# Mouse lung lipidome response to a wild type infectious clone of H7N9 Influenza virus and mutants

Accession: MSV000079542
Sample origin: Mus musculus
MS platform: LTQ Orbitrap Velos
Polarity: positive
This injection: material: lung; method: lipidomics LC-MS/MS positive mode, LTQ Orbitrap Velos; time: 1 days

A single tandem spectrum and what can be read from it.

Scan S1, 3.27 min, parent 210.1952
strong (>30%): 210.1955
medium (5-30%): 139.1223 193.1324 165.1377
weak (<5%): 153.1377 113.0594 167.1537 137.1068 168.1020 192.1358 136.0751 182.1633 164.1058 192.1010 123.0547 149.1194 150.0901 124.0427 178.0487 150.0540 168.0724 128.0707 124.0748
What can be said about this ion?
Ion formula probably C12H24N3+. This spectrum alone may not be enough to confirm it.
Peak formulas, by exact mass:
- 137.1068 C8H13N2+
- 139.1223 C8H15N2+
- 153.1377 C9H17N2+
- 165.1377 C10H17N2+
- 167.1537 C10H19N2+
- 210.1955 precursor
